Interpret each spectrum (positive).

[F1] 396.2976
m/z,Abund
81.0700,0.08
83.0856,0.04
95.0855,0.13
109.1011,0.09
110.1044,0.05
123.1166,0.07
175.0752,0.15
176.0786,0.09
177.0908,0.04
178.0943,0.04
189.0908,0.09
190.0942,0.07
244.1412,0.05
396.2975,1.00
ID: Best ion formula, uncertain: C27H39O2+. The selected precursor is its M+1 isotope peak. Confidence 0.73. RT = 8.1 min

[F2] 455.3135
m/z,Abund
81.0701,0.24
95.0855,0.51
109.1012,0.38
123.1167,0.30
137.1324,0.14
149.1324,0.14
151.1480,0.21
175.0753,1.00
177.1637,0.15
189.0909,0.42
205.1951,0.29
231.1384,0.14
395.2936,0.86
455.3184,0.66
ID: Mass differences fit C2H4O2 to 395.2936. Fragments with one fitting formula: 151.1480 C11H19+, 149.1324 C11H17+, 137.1324 C10H17+, 109.1012 C8H13+, 95.0855 C7H11+, 81.0701 C6H9+. Ranked ion formulas (unconfirmed): C27H44NaO4+ 0.09. RT = 8.1 min

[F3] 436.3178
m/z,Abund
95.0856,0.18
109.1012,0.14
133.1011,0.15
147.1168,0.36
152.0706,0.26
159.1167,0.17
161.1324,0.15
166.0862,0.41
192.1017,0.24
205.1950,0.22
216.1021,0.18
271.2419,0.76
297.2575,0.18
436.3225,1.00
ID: Fragments with one fitting formula: 161.1324 C12H17+, 159.1167 C12H15+, 152.0706 C8H10NO2+, 147.1168 C11H15+, 109.1012 C8H13+, 95.0856 C7H11+. Ranked ion formulas (unconfirmed): C24H42N3O4+ 0.17; C22H47NO5P+ 0.12. RT = 8.1 min

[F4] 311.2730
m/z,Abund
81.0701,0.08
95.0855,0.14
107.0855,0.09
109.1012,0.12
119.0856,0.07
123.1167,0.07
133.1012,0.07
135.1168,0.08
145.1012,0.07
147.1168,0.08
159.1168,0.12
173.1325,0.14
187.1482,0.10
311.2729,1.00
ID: Best ion formula, uncertain: C23H35+. Confidence 0.78. RT = 8.2 min.
Fragment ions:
311.2729 = precursor
187.1482 = C14H19+
173.1325 = C13H17+
159.1168 = C12H15+
147.1168 = C11H15+
145.1012 = C11H13+
119.0856 = C9H11+
109.1012 = C8H13+
107.0855 = C8H11+
95.0855 = C7H11+
81.0701 = C6H9+

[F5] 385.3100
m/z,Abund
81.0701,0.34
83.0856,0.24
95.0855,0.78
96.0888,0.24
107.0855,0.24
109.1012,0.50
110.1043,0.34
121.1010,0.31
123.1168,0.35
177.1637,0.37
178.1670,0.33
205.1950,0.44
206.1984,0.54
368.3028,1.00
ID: Best ion formula, uncertain: C26H41O2+. Confidence 0.86. RT = 8.2 min.
Chance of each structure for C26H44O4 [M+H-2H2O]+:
Obeticholic acid, CCC1C(O)C2C3CCC(C(C)CCC(=O)O)C3(C)CCC2C2(C)CCC(O)CC12 (29%)
CC(CC(C)C1CCC2C3C(O)C(C)C4CC(O)CCC4(C)C3CCC12C)C(=O)O (8%)
other (63%)
Fragment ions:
205.1950 = C15H25+
177.1637 = C13H21+
109.1012 = C8H13+
107.0855 = C8H11+
95.0855 = C7H11+
83.0856 = C6H11+
81.0701 = C6H9+

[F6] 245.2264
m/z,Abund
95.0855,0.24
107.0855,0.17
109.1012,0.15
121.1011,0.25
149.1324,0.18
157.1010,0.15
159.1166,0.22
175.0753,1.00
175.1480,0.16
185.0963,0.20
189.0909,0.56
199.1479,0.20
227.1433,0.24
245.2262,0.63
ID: Ion formula C18H29+; adduct and structure open. May be an in-source fragment. RT = 8.2 min

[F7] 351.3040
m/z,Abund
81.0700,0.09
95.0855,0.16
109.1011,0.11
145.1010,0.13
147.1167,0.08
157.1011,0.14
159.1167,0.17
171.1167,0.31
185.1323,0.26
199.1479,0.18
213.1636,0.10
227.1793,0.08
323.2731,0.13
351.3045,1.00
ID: Best ion formula, uncertain: C26H39+. Confidence 0.83. RT = 8.3 min.
Fragment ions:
351.3045 = precursor
323.2731 = C24H35+ (C2H4 lost)
227.1793 = C17H23+
213.1636 = C16H21+
199.1479 = C15H19+
185.1323 = C14H17+
171.1167 = C13H15+
159.1167 = C12H15+
157.1011 = C12H13+
147.1167 = C11H15+
145.1010 = C11H13+
109.1011 = C8H13+
95.0855 = C7H11+
81.0700 = C6H9+

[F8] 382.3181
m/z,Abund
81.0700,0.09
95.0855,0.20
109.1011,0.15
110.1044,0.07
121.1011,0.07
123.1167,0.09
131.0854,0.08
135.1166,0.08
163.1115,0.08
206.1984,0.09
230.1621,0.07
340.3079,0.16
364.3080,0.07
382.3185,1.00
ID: Ion formula C27H41O+; adduct and structure open. The selected precursor is its M+1 isotope peak. Confidence 0.97. RT = 8.3 min

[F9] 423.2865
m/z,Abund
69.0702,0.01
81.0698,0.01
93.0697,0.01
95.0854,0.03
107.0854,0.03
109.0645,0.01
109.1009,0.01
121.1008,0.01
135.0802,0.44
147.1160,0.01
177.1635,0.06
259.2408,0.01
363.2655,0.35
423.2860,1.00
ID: Best ion formula, uncertain: C26H40NaO3+. Confidence 0.65. RT = 8.4 min.
Chance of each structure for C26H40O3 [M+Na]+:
Hyrtial, CC(=O)OC1CC2C3(C)CCCC(C)(C)C3CCC2(C)C2CC=C(C=O)CC12C (37%)
CC=C1C(=O)C2C(CCC3(C)C(C(C)C)CCC23)C2(C)CCC(OC(C)=O)CC12 (5%)
other (58%)
Fragment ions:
423.2860 = precursor
363.2655 = C24H36NaO+ (C2H4O2 lost)
177.1635 = C13H21+
135.0802 = C9H11O+
107.0854 = C8H11+
95.0854 = C7H11+

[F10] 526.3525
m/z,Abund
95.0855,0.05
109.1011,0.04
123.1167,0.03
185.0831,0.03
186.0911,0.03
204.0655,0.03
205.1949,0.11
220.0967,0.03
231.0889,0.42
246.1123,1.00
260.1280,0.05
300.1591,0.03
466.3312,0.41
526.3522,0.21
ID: C32H48NO5+; most likely C32H47NO5 as [M+H]+. No structure assigned. Confidence 0.82. RT = 8.5 min.
Fragment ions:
526.3522 = precursor
466.3312 = C30H44NO3+ (C2H4O2 lost)
260.1280 = C15H18NO3+
246.1123 = C14H16NO3+
231.0889 = C13H13NO3+•
205.1949 = C15H25+
95.0855 = C7H11+

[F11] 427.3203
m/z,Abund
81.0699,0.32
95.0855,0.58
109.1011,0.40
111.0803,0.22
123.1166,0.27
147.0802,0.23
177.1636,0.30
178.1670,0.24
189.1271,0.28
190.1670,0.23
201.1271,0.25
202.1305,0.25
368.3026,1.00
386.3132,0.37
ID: Best ion formula, uncertain: C28H43O3+. Confidence 0.63. RT = 8.5 min.
Fragment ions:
201.1271 = C14H17O+
189.1271 = C13H17O+
177.1636 = C13H21+
147.0802 = C10H11O+
111.0803 = C7H11O+
109.1011 = C8H13+
95.0855 = C7H11+
81.0699 = C6H9+

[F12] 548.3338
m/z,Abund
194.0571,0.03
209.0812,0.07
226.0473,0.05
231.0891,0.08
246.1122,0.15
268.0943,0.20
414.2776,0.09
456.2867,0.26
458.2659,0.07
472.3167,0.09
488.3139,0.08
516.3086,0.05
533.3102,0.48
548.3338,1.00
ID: C32H47NNaO5+; most likely C32H47NO5 as [M+Na]+. No structure assigned. Another ion of the same compound would help confirm this. Confidence 0.76. RT = 8.5 min.
Fragment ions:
548.3338 = precursor
533.3102 = C31H44NNaO5+•
516.3086 = C31H43NNaO4+ (CH4O lost)
488.3139 = C30H43NNaO3+ (C2H4O2 lost)
472.3167 = C30H43NNaO2+ (C2H4O3 lost)
458.2659 = C28H37NNaO3+ (C4H10O2 lost)
456.2867 = C29H39NNaO2+ (C3H8O3 lost)
268.0943 = C14H15NNaO3+
246.1122 = C14H16NO3+
231.0891 = C13H13NO3+•
226.0473 = C11H9NNaO3+
209.0812 = C11H13O4+
194.0571 = C11H9NNaO+

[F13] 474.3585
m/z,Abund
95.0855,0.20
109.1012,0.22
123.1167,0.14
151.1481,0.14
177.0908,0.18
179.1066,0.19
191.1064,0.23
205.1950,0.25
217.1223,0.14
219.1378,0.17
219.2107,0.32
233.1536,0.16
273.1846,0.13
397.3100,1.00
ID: Tentatively CCC1(C)CCCC2(C)C1CCC1(C)C2CC(OC(C)=O)C2(C)C3=C(CCC12)C(C)OC3=O or a related isomer (C29H44O4, [M+NH4]+). Confidence 0.51. RT = 8.5 min.
Chance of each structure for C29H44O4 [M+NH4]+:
CCC1(C)CCCC2(C)C1CCC1(C)C2CC(OC(C)=O)C2(C)C3=C(CCC12)C(C)OC3=O (25%)
other (75%)
Fragment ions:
397.3100 = C27H41O2+ (C2H7NO2 lost)
273.1846 = C18H25O2+
233.1536 = C15H21O2+
219.2107 = C16H27+
219.1378 = C14H19O2+
217.1223 = C14H17O2+
205.1950 = C15H25+
191.1064 = C12H15O2+
179.1066 = C11H15O2+
177.0908 = C11H13O2+
151.1481 = C11H19+
109.1012 = C8H13+
95.0855 = C7H11+

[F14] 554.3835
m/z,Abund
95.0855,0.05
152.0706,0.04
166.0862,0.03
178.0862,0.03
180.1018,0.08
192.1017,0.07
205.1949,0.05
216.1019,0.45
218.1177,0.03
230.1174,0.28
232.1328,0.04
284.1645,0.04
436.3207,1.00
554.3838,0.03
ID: C34H52NO5+; most likely C34H51NO5 as [M+H]+. No structure assigned. Confidence 0.76. RT = 8.6 min.
Fragment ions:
554.3838 = precursor
436.3207 = C29H42NO2+
230.1174 = C14H16NO2+
216.1019 = C13H14NO2+
205.1949 = C15H25+
192.1017 = C11H14NO2+
180.1018 = C10H14NO2+
152.0706 = C8H10NO2+
95.0855 = C7H11+

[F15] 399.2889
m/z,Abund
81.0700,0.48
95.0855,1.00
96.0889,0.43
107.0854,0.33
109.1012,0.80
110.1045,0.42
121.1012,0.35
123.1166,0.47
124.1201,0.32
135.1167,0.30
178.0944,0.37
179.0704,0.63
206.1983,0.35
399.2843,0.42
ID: Best ion formula, uncertain: C26H39O3+. Confidence 0.83. RT = 8.6 min.
Fragment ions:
179.0704 = C10H11O3+
109.1012 = C8H13+
107.0854 = C8H11+
95.0855 = C7H11+
81.0700 = C6H9+

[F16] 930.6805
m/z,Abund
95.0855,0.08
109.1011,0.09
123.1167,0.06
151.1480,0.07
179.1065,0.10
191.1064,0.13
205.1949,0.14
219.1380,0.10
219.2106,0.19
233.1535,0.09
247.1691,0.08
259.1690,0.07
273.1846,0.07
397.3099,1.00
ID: C58H92NO8+; most likely C29H44O4 as [2M+NH4]+. No structure assigned. Another ion of the same compound would help confirm this. Confidence 0.76. RT = 8.6 min.
Fragment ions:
397.3099 = C27H41O2+
273.1846 = C18H25O2+
259.1690 = C17H23O2+
247.1691 = C16H23O2+
233.1535 = C15H21O2+
219.2106 = C16H27+
219.1380 = C14H19O2+
205.1949 = C15H25+
191.1064 = C12H15O2+
179.1065 = C11H15O2+
151.1480 = C11H19+
109.1011 = C8H13+
95.0855 = C7H11+

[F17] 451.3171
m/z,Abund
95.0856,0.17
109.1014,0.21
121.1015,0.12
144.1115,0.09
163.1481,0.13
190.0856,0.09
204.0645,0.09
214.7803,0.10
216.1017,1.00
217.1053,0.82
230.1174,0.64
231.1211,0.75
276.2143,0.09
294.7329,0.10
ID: Best ion formula, uncertain: C23H48O6P+. This scan alone may not settle the call. RT = 8.7 min

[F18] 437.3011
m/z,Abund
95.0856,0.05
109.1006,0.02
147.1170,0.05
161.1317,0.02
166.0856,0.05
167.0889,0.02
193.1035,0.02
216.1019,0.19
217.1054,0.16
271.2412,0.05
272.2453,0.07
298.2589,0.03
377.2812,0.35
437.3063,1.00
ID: Mass differences fit C2H4O2 to 377.2812. Fragments with one fitting formula: 147.1170 C11H15+, 109.1006 C8H13+, 95.0856 C7H11+. RT = 8.7 min

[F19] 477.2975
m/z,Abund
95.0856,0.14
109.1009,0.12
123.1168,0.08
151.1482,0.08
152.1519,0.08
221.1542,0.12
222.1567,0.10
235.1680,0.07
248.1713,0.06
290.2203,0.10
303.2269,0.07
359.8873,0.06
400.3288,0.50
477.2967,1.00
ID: Ion formula C29H42NaO4+; adduct and structure open. Another ion of the same compound would help confirm this. RT = 8.9 min

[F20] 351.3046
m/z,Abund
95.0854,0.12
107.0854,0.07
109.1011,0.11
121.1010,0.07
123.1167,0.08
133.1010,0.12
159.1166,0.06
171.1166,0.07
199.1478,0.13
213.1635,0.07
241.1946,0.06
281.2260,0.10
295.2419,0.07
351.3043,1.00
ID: Best ion formula, uncertain: C26H39+. Confidence 0.83. RT = 9.0 min.
Fragment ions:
351.3043 = precursor
295.2419 = C22H31+ (C4H8 lost)
281.2260 = C21H29+ (C5H10 lost)
241.1946 = C18H25+
213.1635 = C16H21+
199.1478 = C15H19+
171.1166 = C13H15+
159.1166 = C12H15+
109.1011 = C8H13+
107.0854 = C8H11+
95.0854 = C7H11+

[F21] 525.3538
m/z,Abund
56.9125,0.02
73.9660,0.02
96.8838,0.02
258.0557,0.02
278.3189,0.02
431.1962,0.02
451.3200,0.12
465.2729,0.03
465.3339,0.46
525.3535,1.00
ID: Best ion formula, uncertain: C31H50NaO5+. Confidence 0.73. RT = 9.0 min.
Fragment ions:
525.3535 = precursor
465.3339 = C29H46NaO3+ (C2H4O2 lost)
451.3200 = C30H43O3+ (CH7NaO2 lost)

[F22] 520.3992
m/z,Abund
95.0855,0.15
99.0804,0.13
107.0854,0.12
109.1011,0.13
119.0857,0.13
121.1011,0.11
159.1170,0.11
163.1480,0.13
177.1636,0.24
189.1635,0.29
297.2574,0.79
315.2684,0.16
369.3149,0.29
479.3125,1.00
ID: C31H54NO5+; most likely C31H50O5 as [M+NH4]+. No structure assigned. Confidence 0.80. RT = 9.1 min.
Fragment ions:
369.3149 = C26H41O+
315.2684 = C22H35O+
297.2574 = C22H33+
189.1635 = C14H21+
177.1636 = C13H21+
163.1480 = C12H19+
159.1170 = C12H15+
119.0857 = C9H11+
109.1011 = C8H13+
107.0854 = C8H11+
99.0804 = C6H11O+
95.0855 = C7H11+

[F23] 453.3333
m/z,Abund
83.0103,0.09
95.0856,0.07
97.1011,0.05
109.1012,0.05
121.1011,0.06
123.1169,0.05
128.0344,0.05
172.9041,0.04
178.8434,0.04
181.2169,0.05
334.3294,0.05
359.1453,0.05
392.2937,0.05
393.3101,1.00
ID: Fragments with one fitting formula: 109.1012 C8H13+, 95.0856 C7H11+. Ranked ion formulas (unconfirmed): C25H45N2O5+ 0.10. RT = 9.1 min

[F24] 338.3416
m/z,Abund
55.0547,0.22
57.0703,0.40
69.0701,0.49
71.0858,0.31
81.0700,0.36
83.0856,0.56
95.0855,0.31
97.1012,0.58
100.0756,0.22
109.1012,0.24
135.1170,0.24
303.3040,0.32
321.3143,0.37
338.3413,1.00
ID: C22H44NO+; most likely C22H43NO as [M+H]+. No structure assigned. Class: Fatty Acyls. Confidence 0.95. RT = 9.2 min.
Fragment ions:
338.3413 = precursor
321.3143 = C22H41O+ (NH3 lost)
303.3040 = C22H39+ (H2O + NH3 lost)
109.1012 = C8H13+
100.0756 = C5H10NO+
97.1012 = C7H13+
95.0855 = C7H11+
83.0856 = C6H11+
81.0700 = C6H9+
71.0858 = C5H11+
69.0701 = C5H9+
57.0703 = C4H9+
55.0547 = C4H7+

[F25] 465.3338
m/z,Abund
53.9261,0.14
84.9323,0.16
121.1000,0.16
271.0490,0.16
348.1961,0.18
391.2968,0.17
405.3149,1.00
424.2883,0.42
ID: Best ion formula, uncertain: C29H46NaO3+. Another ion of the same compound would help confirm this. RT = 9.2 min

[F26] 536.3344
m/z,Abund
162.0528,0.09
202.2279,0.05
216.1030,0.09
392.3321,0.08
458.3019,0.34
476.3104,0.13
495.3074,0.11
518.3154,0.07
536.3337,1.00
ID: Best ion formula, uncertain: C31H47NNaO5+. Confidence 0.69. RT = 9.5 min.
Chance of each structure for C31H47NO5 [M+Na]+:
CC(=O)OC1CC2(C)C(CC(N)C3C4(C)CCC(O)C(C)C4CCC32C)C1=C(C=CC=C(C)C)C(=O)O (18%)
CC(=O)OC1CC2(C)C(C1=C(C=CC=C(C)C)C(=O)O)C(N)CC1C3(C)CCC(O)C(C)C3CCC12C (14%)
CC(=O)OC1CCC2(C)C(CCC3(C)C2CCC2C4C5(CCC4(C(C)=NO)OC5=O)CCC23C)C1(C)C (4%)
Daphnezomine D, CC(=O)OC1CCC2(C)OC(O)C1(C)C2CCC12C3=[N+]([O-])C4C(CCC45CCCC51)C2CCC3C(C)C (3%)
other (61%)
Fragment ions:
536.3337 = precursor
495.3074 = C29H44NaO5+ (C2H3N lost)
458.3019 = C29H41NNaO2+ (C2H6O3 lost)
392.3321 = C28H42N+
162.0528 = C7H9NNaO2+

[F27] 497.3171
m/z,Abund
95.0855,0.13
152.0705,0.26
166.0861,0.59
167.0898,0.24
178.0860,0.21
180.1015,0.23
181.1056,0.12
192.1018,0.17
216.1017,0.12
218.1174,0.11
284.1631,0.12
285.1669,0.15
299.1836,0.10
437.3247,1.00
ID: Fragments with one fitting formula: 152.0705 C8H10NO2+, 95.0855 C7H11+. RT = 9.6 min

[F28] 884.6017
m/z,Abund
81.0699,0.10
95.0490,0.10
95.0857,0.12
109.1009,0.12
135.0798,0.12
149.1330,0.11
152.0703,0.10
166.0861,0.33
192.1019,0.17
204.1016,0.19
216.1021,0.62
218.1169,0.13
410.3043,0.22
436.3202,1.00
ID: Fragments with one fitting formula: 152.0703 C8H10NO2+, 149.1330 C11H17+, 109.1009 C8H13+, 95.0857 C7H11+, 95.0490 C6H7O+, 81.0699 C6H9+. RT = 9.7 min

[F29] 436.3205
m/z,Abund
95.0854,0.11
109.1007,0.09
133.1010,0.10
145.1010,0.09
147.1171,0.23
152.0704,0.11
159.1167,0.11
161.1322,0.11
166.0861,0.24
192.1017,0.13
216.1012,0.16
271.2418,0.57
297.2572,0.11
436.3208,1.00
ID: Ranked ion formulas (unconfirmed): C29H42NO2+ 0.88. Under C29H42NO2+: assigned ions: 297.2572 C22H33+, 271.2418 C20H31+, 216.1012 C13H14NO2+, 192.1017 C11H14NO2+, 166.0861 C9H12NO2+, 161.1322 C12H17+, 159.1167 C12H15+, 152.0704 C8H10NO2+, 147.1171 C11H15+, 145.1010 C11H13+, 109.1007 C8H13+, 95.0854 C7H11+. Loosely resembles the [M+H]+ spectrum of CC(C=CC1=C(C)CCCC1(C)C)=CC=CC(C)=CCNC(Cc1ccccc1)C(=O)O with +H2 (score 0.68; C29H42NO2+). RT = 9.7 min

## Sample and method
Source given for the study: environmental samples
Mass spectrometer: Q Exactive
Sample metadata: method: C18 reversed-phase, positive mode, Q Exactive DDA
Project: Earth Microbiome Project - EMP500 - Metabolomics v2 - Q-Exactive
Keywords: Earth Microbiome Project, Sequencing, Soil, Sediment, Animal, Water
